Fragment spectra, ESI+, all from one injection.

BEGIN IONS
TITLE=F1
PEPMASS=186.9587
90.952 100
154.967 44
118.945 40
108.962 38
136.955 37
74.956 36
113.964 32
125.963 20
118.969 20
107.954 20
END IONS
Likely inorganic or metal-containing ion. RT 612 s.

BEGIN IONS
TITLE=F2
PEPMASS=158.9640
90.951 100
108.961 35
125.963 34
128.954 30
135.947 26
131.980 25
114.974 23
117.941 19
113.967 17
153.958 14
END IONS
Likely inorganic or metal-containing ion. RT 605 s.

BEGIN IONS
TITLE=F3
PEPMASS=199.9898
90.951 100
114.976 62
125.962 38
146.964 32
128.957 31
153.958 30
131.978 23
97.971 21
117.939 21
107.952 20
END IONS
Likely inorganic or metal-containing ion. RT 618 s.

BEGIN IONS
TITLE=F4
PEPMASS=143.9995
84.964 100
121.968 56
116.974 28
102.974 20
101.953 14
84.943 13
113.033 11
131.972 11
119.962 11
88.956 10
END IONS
Likely inorganic or metal-containing ion. RT 593 s.

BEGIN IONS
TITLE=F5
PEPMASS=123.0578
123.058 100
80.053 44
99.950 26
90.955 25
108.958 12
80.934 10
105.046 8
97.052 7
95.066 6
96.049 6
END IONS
Losses from the precursor: HNCO to 80.053. No formula scored well. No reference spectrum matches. RT 603 s.

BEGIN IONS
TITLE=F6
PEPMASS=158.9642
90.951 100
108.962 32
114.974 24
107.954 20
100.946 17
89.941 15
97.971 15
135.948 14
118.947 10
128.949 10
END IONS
Likely inorganic or metal-containing ion. RT 607 s.

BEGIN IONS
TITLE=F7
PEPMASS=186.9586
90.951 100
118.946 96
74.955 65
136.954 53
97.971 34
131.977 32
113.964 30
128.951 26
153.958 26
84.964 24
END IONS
Likely inorganic or metal-containing ion. RT 613 s.

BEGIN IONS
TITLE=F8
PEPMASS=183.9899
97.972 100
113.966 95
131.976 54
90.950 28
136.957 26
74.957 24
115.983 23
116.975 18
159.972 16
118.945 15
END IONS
Likely inorganic or metal-containing ion. RT 606 s.

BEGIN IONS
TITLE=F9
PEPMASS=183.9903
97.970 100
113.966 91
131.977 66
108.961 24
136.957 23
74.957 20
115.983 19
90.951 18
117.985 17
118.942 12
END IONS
Likely inorganic or metal-containing ion. RT 597 s.

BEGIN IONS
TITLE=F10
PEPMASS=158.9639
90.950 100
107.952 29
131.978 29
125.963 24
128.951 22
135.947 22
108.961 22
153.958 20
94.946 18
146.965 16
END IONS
Likely inorganic or metal-containing ion. RT 608 s.

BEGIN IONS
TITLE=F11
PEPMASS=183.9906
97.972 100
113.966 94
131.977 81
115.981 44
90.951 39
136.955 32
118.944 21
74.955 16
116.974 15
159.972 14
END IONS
Likely inorganic or metal-containing ion. RT 590 s.

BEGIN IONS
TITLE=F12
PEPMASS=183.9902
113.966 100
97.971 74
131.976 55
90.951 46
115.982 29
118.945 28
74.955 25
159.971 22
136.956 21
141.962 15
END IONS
Likely inorganic or metal-containing ion. RT 603 s.

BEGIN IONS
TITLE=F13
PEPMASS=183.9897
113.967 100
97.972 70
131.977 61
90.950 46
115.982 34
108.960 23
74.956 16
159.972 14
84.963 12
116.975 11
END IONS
Likely inorganic or metal-containing ion. RT 589 s.

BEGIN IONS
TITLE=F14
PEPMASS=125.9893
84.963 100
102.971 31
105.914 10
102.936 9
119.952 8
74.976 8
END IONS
Likely inorganic or metal-containing ion. This scan alone may not settle the call. RT 597 s.

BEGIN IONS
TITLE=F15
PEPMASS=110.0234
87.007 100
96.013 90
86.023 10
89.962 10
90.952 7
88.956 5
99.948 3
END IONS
No formula scored well. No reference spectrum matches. RT 613 s.

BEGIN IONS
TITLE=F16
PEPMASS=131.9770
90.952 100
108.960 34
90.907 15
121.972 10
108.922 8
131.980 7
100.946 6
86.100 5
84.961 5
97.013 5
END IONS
Likely inorganic or metal-containing ion. RT 590 s.

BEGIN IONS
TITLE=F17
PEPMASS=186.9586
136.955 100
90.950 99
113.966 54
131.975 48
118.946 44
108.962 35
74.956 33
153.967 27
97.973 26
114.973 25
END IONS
Likely inorganic or metal-containing ion. RT 614 s.

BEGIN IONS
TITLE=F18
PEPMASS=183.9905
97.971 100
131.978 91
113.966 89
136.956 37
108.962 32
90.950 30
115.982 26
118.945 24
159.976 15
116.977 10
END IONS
Likely inorganic or metal-containing ion. RT 594 s.

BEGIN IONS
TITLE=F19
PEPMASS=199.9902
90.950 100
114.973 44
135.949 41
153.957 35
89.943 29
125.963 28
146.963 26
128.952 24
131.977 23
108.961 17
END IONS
Likely inorganic or metal-containing ion. RT 619 s.

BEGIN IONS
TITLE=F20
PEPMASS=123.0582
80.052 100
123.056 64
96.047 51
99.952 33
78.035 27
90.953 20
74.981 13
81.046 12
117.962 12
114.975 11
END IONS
Losses from the precursor: HCN to 96.047, HNCO to 80.052. No formula scored well. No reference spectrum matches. RT 606 s.

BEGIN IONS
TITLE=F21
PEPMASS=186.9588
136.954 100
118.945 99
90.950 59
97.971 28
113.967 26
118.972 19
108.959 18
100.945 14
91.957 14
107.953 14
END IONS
Likely inorganic or metal-containing ion. RT 617 s.

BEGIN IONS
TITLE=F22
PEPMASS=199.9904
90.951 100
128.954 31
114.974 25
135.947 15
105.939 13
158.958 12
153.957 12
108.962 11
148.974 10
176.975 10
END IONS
Likely inorganic or metal-containing ion. RT 600 s.

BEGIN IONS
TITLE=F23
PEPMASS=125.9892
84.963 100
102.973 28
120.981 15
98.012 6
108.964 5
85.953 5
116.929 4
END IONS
Likely inorganic or metal-containing ion. This scan alone may not settle the call. RT 592 s.

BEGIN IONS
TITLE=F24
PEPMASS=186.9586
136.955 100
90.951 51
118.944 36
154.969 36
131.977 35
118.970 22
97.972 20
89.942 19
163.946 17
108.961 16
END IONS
Likely inorganic or metal-containing ion. This scan alone may not settle the call. RT 610 s.

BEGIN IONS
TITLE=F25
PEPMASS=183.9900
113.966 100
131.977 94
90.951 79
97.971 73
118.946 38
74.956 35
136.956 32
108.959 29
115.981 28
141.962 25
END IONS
Likely inorganic or metal-containing ion. RT 609 s.

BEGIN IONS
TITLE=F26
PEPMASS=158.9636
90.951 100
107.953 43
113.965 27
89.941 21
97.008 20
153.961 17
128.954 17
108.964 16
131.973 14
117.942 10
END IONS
Likely inorganic or metal-containing ion. This scan alone may not settle the call. RT 604 s.

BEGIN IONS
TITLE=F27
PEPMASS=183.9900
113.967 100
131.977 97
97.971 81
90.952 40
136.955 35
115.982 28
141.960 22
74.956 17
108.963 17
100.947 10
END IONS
Likely inorganic or metal-containing ion. RT 607 s.

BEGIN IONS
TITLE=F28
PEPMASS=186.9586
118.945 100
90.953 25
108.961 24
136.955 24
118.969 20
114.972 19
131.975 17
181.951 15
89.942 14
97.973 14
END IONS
Likely inorganic or metal-containing ion. RT 608 s.

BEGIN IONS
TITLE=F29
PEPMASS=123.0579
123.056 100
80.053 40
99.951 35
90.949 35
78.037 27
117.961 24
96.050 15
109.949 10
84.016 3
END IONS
Losses from the precursor: HNCO to 80.053, CH3NO to 78.037. No formula scored well. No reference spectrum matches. RT 604 s.

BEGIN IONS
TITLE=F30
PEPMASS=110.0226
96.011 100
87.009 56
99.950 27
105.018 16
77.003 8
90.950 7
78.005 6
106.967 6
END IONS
No formula scored well. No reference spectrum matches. RT 615 s.

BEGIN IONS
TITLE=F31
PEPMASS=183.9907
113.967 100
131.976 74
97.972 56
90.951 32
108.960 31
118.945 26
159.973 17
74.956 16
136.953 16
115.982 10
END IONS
Likely inorganic or metal-containing ion. RT 596 s.

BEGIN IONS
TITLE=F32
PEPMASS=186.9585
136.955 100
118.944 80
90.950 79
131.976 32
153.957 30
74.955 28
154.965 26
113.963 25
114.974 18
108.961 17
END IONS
Likely inorganic or metal-containing ion. RT 611 s.

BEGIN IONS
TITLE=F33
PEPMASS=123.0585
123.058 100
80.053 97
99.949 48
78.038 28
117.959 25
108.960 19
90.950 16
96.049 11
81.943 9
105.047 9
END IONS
Losses from the precursor: HNCO to 80.053, CH3NO to 78.038. No formula scored well. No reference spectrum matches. RT 602 s.

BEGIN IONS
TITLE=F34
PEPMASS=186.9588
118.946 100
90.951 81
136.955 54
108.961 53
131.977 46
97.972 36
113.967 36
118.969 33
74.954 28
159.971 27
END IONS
Likely inorganic or metal-containing ion. RT 609 s.

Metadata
Species: Mus musculus
Acquired on: maXis
Preparation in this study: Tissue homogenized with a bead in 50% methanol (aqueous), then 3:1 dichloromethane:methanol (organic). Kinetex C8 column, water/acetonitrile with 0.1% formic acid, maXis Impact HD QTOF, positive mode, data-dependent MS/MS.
This injection: material: ear tissue
Study: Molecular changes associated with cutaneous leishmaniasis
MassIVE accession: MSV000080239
